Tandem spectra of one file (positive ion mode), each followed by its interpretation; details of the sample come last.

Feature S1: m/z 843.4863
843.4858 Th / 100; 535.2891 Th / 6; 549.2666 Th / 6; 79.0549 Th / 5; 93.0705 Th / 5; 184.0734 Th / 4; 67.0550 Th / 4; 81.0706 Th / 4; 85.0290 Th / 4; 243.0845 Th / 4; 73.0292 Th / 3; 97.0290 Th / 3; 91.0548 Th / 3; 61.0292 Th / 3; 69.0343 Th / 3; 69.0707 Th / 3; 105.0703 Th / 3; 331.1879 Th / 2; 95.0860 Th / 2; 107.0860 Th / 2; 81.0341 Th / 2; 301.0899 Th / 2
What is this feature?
By mass alone: 107.0860 C8H11+, 105.0703 C8H9+, 97.0290 C5H5O2+, 95.0860 C7H11+, 93.0705 C7H9+, 91.0548 C7H7+, 85.0290 C4H5O2+, 81.0706 C6H9+, 81.0341 C5H5O+, 79.0549 C6H7+. Often a marker: 91.0548 (benzyl or tropylium); isomers are possible. No confident formula. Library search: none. CE 27.5.

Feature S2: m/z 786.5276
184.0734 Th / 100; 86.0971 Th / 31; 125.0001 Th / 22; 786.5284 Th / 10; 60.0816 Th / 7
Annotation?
Likely the lipid PC 34:4;O2 (C42H76NO10P, [M+H]+). CE 27.5.
Fragment ions: 786.5284 = C42H77NO10P+ precursor | 184.0734 = C5H15NO4P+ | 125.0001 = C2H6O4P+ | 86.0971 = C5H12N+ | 60.0816 = C3H10N+

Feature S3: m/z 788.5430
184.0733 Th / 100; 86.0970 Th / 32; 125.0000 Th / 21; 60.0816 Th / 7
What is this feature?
Likely the lipid PS 36:2 (C42H78NO10P, [M+H]+). CE 27.5.
Fragment ions: 184.0733 = C5H15NO4P+ | 125.0000 = C2H6O4P+ | 86.0970 = C5H12N+ | 60.0816 = C3H10N+

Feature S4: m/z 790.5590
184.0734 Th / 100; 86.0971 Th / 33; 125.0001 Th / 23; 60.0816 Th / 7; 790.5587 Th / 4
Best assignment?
Tentatively the lipid PC 34:2;O2 (C42H80NO10P, [M+H]+). CE 27.5.
Fragment ions: 790.5587 = C42H81NO10P+ precursor | 184.0734 = C5H15NO4P+ | 125.0001 = C2H6O4P+ | 86.0971 = C5H12N+ | 60.0816 = C3H10N+

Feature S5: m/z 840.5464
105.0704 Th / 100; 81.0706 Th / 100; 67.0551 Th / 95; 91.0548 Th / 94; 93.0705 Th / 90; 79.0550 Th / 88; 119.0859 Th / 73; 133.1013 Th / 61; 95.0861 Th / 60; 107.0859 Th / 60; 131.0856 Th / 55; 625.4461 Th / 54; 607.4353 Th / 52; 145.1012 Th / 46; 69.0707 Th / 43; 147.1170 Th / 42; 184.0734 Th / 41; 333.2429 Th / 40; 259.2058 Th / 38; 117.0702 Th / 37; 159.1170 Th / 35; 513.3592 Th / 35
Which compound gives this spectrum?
By mass alone: 159.1170 C12H15+, 147.1170 C11H15+, 145.1012 C11H13+, 133.1013 C10H13+, 131.0856 C10H11+, 119.0859 C9H11+, 117.0702 C9H9+, 107.0859 C8H11+, 105.0704 C8H9+, 95.0861 C7H11+, 93.0705 C7H9+, 91.0548 C7H7+, 81.0706 C6H9+, 79.0550 C6H7+. Often a marker: 91.0548 (benzyl or tropylium); isomers are possible. No confident formula. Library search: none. CE 27.5.

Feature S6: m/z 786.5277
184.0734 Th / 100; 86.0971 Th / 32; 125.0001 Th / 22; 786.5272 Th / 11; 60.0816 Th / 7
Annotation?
Likely the lipid PC 34:4;O2 (C42H76NO10P, [M+H]+). CE 27.5.
Fragment ions: 786.5272 = C42H77NO10P+ precursor | 184.0734 = C5H15NO4P+ | 125.0001 = C2H6O4P+ | 86.0971 = C5H12N+ | 60.0816 = C3H10N+

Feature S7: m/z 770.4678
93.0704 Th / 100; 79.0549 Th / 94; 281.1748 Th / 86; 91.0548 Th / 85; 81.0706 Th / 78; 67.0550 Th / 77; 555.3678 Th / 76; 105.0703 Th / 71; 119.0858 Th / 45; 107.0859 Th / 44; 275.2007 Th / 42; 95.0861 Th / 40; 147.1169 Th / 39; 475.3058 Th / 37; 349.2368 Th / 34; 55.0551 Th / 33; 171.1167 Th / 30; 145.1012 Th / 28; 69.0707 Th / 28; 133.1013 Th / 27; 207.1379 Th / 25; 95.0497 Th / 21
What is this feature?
By mass alone: 147.1169 C11H15+, 145.1012 C11H13+, 133.1013 C10H13+, 119.0858 C9H11+, 107.0859 C8H11+, 105.0703 C8H9+, 95.0861 C7H11+, 95.0497 C6H7O+, 93.0704 C7H9+, 91.0548 C7H7+, 81.0706 C6H9+, 79.0549 C6H7+. Often a marker: 91.0548 (benzyl or tropylium); isomers are possible. No confident formula. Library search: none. CE 27.5.

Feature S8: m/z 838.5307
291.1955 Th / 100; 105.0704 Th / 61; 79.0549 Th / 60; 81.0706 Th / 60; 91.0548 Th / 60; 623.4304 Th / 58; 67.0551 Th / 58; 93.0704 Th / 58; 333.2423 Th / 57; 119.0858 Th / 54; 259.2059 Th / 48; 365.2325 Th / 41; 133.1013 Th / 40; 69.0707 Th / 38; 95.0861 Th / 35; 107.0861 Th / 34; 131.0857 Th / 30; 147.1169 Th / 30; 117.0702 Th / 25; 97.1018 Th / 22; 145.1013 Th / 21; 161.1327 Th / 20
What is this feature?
Ion formula probably C45H76NO13+. CE 27.5.
Fragment ions: 365.2325 = C21H33O5+ | 291.1955 = C18H27O3+ | 259.2059 = C18H27O+ | 161.1327 = C12H17+ | 147.1169 = C11H15+ | 145.1013 = C11H13+ | 133.1013 = C10H13+ | 131.0857 = C10H11+ | 119.0858 = C9H11+ | 117.0702 = C9H9+ | 107.0861 = C8H11+ | 105.0704 = C8H9+ | 97.1018 = C7H13+ | 95.0861 = C7H11+ | 93.0704 = C7H9+ | 91.0548 = C7H7+ | 81.0706 = C6H9+ | 79.0549 = C6H7+ | 69.0707 = C5H9+ | 67.0551 = C5H7+

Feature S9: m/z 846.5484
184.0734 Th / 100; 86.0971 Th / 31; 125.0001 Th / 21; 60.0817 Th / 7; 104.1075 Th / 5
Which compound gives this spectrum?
Tentatively the lipid PC 36:4;O4 (C44H80NO12P, [M+H]+). CE 27.5.
Fragment ions: 184.0734 = C5H15NO4P+ | 125.0001 = C2H6O4P+ | 104.1075 = C5H14NO+ | 86.0971 = C5H12N+ | 60.0817 = C3H10N+

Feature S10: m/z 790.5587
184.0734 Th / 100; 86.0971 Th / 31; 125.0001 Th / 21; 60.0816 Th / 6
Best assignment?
Tentatively the lipid PC 34:2;O2 (C42H80NO10P, [M+H]+). CE 27.5.
Fragment ions: 184.0734 = C5H15NO4P+ | 125.0001 = C2H6O4P+ | 86.0971 = C5H12N+ | 60.0816 = C3H10N+

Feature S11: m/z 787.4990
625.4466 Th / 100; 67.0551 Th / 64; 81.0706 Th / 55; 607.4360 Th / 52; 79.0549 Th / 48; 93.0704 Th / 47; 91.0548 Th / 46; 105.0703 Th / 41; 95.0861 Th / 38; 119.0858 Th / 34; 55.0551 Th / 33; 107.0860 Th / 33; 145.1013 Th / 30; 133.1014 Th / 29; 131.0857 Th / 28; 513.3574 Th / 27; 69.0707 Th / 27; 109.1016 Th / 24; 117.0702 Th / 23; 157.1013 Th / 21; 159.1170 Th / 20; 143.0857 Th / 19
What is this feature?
Losses from the precursor: C6H10O5 to 625.4466, C6H12O6 to 607.4360. By mass alone: 159.1170 C12H15+, 157.1013 C12H13+, 145.1013 C11H13+, 143.0857 C11H11+, 133.1014 C10H13+, 131.0857 C10H11+, 119.0858 C9H11+, 117.0702 C9H9+, 109.1016 C8H13+, 107.0860 C8H11+, 105.0703 C8H9+, 95.0861 C7H11+, 93.0704 C7H9+, 91.0548 C7H7+, 81.0706 C6H9+, 79.0549 C6H7+. Often a marker: 91.0548 (benzyl or tropylium); isomers are possible. No confident formula. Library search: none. CE 27.5.

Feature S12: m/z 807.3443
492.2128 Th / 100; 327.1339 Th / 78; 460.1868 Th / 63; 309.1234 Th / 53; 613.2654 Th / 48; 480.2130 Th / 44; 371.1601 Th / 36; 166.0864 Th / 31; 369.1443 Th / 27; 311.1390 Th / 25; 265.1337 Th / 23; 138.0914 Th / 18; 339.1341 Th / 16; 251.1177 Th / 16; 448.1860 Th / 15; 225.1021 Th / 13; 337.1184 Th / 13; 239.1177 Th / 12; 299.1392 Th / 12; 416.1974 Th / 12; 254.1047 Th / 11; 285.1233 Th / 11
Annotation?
[M+H]+ of C41H50N4O13; a weak lead is C=CC1=C(C)C(Cc2[nH]c(C3c4[nH]c(Cc5[nH]c(C=O)c(C)c5CCOC5OC(CO)C(O)C(O)C5O)c(C)c4C(=O)C3C(=O)OC)c(CCC(=O)O)c2C)NC1=O or something close to it. Class: Tetrapyrroles and derivatives. CE 27.5.
Fragment ions: 613.2654 = C33H41O11+ loss of C8H10N4O2 | 492.2128 = C27H30N3O6+ | 480.2130 = C26H30N3O6+ | 460.1868 = C26H26N3O5+ | 448.1860 = C22H28N2O8+• | 416.1974 = C25H26N3O3+ | 371.1601 = C20H23N2O5+ | 339.1341 = C19H19N2O4+ | 337.1184 = C19H17N2O4+ | 327.1339 = C18H19N2O4+ | 311.1390 = C18H19N2O3+ | 309.1234 = C18H17N2O3+ | 299.1392 = C17H19N2O3+ | 285.1233 = C16H17N2O3+ | 265.1337 = C17H17N2O+ | 251.1177 = C16H15N2O+ | 239.1177 = C15H15N2O+ | 225.1021 = C14H13N2O+ | 166.0864 = C9H12NO2+ | 138.0914 = C8H12NO+
Structure candidates for C41H50N4O13 [M+H]+, most likely first: 0.54 C=CC1=C(C)C(Cc2[nH]c(C3c4[nH]c(Cc5[nH]c(C=O)c(C)c5CCOC5OC(CO)C(O)C(O)C5O)c(C)c4C(=O)C3C(=O)OC)c(CCC(=O)O)c2C)NC1=O | 0.46 something else

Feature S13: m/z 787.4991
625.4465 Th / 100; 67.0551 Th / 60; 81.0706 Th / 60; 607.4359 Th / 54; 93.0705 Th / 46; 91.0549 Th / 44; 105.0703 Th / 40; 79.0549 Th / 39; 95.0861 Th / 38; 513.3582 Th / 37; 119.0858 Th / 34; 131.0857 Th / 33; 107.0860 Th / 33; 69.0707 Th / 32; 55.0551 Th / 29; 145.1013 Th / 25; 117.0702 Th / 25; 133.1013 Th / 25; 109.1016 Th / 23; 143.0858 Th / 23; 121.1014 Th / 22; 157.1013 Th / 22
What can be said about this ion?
Losses from the precursor: C6H10O5 to 625.4465, C6H12O6 to 607.4359. By mass alone: 157.1013 C12H13+, 145.1013 C11H13+, 143.0858 C11H11+, 133.1013 C10H13+, 131.0857 C10H11+, 121.1014 C9H13+, 119.0858 C9H11+, 117.0702 C9H9+, 109.1016 C8H13+, 107.0860 C8H11+, 105.0703 C8H9+, 95.0861 C7H11+, 93.0705 C7H9+, 91.0549 C7H7+, 81.0706 C6H9+, 79.0549 C6H7+. Often a marker: 91.0549 (benzyl or tropylium); isomers are possible. No confident formula. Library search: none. CE 27.5.

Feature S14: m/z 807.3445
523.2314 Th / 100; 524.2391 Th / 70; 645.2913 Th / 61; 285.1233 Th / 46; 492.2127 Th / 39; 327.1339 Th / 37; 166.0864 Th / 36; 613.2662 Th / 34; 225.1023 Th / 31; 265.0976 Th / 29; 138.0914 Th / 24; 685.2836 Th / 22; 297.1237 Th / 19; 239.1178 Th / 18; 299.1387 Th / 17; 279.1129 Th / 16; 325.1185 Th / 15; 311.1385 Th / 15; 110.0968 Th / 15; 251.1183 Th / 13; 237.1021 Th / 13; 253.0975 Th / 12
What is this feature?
C41H51N4O13+; most likely C41H50N4O13 as [M+H]+. No structure assigned. Class: Tetrapyrroles and derivatives. CE 27.5.
Fragment ions: 645.2913 = C34H45O12+ loss of C7H6N4O | 524.2391 = C28H34N3O7+ | 523.2314 = C25H35N2O10+ | 492.2127 = C24H32N2O9+• | 327.1339 = C18H19N2O4+ | 325.1185 = C18H17N2O4+ | 297.1237 = C17H17N2O3+ | 285.1233 = C16H17N2O3+ | 279.1129 = C17H15N2O2+ | 265.0976 = C16H13N2O2+ | 253.0975 = C15H13N2O2+ | 251.1183 = C16H15N2O+ | 239.1178 = C15H15N2O+ | 237.1021 = C15H13N2O+ | 225.1023 = C14H13N2O+ | 166.0864 = C9H12NO2+ | 138.0914 = C8H12NO+ | 110.0968 = C7H12N+
Structure candidates for C41H50N4O13 [M+H]+, most likely first: 0.38 C=CC1=C(C)C(Cc2[nH]c(C3c4[nH]c(Cc5[nH]c(C=O)c(C)c5CCOC5OC(CO)C(O)C(O)C5O)c(C)c4C(=O)C3C(=O)OC)c(CCC(=O)O)c2C)NC1=O | 0.62 something else

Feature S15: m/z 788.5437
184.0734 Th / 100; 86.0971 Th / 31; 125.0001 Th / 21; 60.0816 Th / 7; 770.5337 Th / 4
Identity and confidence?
Likely the lipid PS 36:2 (C42H78NO10P, [M+H]+). CE 27.5.
Fragment ions: 770.5337 = C42H77NO9P+ loss of H2O | 184.0734 = C5H15NO4P+ | 125.0001 = C2H6O4P+ | 86.0971 = C5H12N+ | 60.0816 = C3H10N+

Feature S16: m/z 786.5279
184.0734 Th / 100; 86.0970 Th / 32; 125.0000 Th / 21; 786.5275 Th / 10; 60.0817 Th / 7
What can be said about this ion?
Likely the lipid PC 34:4;O2 (C42H76NO10P, [M+H]+). CE 27.5.
Fragment ions: 786.5275 = C42H77NO10P+ precursor | 184.0734 = C5H15NO4P+ | 125.0000 = C2H6O4P+ | 86.0970 = C5H12N+ | 60.0817 = C3H10N+

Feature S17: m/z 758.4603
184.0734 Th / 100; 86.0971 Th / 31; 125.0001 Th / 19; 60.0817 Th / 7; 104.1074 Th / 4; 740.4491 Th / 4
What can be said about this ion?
Ranked ion formulas (unconfirmed): C39H69NO11P+ (80% of fragment height). Top candidate: [M+H]+ of C39H68NO11P. If C39H69NO11P+: peaks explained: 184.0734 C5H15NO4P+, 125.0001 C2H6O4P+, 104.1074 C5H14NO+, 86.0971 C5H12N+, 60.0817 C3H10N+. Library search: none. CE 27.5.

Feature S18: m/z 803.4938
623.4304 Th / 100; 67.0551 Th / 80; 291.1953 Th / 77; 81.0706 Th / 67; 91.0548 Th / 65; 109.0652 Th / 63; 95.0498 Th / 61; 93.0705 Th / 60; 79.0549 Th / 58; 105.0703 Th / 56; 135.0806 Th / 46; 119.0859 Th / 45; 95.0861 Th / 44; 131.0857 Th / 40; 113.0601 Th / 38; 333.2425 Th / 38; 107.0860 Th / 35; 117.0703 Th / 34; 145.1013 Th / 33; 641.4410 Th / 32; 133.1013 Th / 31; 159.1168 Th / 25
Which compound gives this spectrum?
Losses from the precursor: C6H10O5 to 641.4410, C6H12O6 to 623.4304. By mass alone: 159.1168 C12H15+, 145.1013 C11H13+, 135.0806 C9H11O+, 133.1013 C10H13+, 131.0857 C10H11+, 119.0859 C9H11+, 117.0703 C9H9+, 113.0601 C6H9O2+, 109.0652 C7H9O+, 107.0860 C8H11+, 105.0703 C8H9+, 95.0861 C7H11+, 95.0498 C6H7O+, 93.0705 C7H9+, 91.0548 C7H7+, 81.0706 C6H9+, 79.0549 C6H7+. Often a marker: 91.0548 (benzyl or tropylium); isomers are possible. No confident formula. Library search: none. CE 27.5.

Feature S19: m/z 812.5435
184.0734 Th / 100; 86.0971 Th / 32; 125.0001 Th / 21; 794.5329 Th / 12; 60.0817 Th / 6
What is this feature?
C44H79NO10P+; most likely C44H78NO10P as [M+H]+. No structure assigned. Class: Glycerophospholipids. CE 27.5.
Fragment ions: 794.5329 = C44H77NO9P+ loss of H2O | 184.0734 = C5H15NO4P+ | 125.0001 = C2H6O4P+ | 86.0971 = C5H12N+ | 60.0817 = C3H10N+

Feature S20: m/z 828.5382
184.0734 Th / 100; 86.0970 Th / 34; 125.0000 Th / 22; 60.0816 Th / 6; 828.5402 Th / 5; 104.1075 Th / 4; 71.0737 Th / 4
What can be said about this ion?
Ion formula probably C44H79NO11P+. Class: Glycerophospholipids. CE 27.5.
Fragment ions: 828.5402 = C44H79NO11P+ precursor | 184.0734 = C5H15NO4P+ | 125.0000 = C2H6O4P+ | 104.1075 = C5H14NO+ | 86.0970 = C5H12N+ | 60.0816 = C3H10N+

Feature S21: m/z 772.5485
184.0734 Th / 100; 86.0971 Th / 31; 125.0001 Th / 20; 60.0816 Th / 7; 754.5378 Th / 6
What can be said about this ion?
Likely the lipid PC 34:3;O (C42H78NO9P, [M+H]+). CE 27.5.
Fragment ions: 184.0734 = C5H15NO4P+ | 125.0001 = C2H6O4P+ | 86.0971 = C5H12N+ | 60.0816 = C3H10N+

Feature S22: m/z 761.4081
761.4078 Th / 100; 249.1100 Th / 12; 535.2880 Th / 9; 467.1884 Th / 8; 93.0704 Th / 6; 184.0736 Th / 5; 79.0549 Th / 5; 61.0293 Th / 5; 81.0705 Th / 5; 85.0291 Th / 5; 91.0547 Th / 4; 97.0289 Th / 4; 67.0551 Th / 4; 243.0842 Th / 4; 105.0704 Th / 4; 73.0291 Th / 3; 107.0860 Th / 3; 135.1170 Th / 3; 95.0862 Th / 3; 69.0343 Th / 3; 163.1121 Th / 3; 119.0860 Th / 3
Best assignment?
By mass alone: 163.1121 C11H15O+, 135.1170 C10H15+, 119.0860 C9H11+, 107.0860 C8H11+, 105.0704 C8H9+, 97.0289 C5H5O2+, 95.0862 C7H11+, 93.0704 C7H9+, 91.0547 C7H7+, 85.0291 C4H5O2+, 81.0705 C6H9+, 79.0549 C6H7+, 73.0291 C3H5O2+. Often a marker: 91.0547 (benzyl or tropylium); isomers are possible. No confident formula. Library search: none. CE 27.5.

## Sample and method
Species named by the depositors: Boehmeria nivea
Mass spectrometer: Q Exactive
Study: Reference metabolome of Boehmeria nivea, several tissues, redundant spectra removed
